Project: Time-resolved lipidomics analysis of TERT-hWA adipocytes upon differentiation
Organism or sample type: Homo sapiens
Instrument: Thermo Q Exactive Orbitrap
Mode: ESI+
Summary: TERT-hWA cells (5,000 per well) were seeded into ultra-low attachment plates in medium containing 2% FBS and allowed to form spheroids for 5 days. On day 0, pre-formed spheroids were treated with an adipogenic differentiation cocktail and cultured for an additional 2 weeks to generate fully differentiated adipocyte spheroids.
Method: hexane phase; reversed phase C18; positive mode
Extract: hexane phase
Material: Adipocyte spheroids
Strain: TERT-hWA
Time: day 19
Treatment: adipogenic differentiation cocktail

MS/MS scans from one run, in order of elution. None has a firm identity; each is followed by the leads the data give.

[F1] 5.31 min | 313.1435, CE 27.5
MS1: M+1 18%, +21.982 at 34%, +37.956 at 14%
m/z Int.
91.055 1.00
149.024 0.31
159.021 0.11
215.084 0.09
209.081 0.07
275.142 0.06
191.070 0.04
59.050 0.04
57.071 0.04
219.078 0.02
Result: [M+H]+ of C19H20O4; probably Benzyl butyl phthalate, CCCCOC(=O)c1ccccc1C(=O)OCc1ccccc1 or a near isomer. Class: Benzene and substituted derivatives.
Candidates for C19H20O4 [M+H]+, with the chance of each: Benzyl butyl phthalate, CCCCOC(=O)c1ccccc1C(=O)OCc1ccccc1 0.83 | none of these 0.17
Fragment ions: 91.055: C7H7+ | 149.024: C8H5O3+ (C11H16O lost) | 191.070: C11H11O3+ (C8H10O lost) | 209.081: C11H13O4+ (C8H8 lost)

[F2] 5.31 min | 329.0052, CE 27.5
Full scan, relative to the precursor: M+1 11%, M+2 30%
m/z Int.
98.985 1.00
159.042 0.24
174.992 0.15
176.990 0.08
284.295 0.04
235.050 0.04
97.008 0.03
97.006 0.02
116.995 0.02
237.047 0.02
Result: Best ion formula, uncertain: C9H19Cl3O4P+. What was isolated is the M+2 isotope of that ion.

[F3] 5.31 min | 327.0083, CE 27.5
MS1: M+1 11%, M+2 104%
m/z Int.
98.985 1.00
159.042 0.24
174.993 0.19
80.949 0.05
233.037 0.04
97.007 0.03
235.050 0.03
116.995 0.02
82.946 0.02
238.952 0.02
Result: Best ion formula, uncertain: C9H19Cl3O4P+.

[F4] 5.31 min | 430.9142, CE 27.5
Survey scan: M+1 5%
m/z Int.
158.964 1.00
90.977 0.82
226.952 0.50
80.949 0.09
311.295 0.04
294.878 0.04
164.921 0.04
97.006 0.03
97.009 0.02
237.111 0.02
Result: Likely salt cluster ion: C6H6O12Na7+.

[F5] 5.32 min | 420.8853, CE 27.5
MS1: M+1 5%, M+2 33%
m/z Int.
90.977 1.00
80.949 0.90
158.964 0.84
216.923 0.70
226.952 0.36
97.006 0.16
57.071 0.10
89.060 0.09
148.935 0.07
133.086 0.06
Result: Reads as inorganic or metal-containing ion.

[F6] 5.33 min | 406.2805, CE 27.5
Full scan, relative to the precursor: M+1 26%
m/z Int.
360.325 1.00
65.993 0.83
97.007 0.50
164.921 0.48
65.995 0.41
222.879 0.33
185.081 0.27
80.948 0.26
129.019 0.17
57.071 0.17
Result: Best ion formula, uncertain: C20H40NO7+. This spectrum alone may not be enough to confirm it. Much of the strong signal is not assigned to this ion.

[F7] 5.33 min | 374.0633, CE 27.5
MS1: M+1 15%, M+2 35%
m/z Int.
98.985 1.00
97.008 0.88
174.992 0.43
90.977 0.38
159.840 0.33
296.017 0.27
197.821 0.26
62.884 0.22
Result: Reads as inorganic or metal-containing ion. This scan alone may not settle the call.

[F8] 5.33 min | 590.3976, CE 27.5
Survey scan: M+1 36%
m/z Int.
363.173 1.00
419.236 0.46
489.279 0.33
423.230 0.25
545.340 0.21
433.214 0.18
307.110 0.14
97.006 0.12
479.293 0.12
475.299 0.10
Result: Losses from the precursor: C2H7N to 545.340.
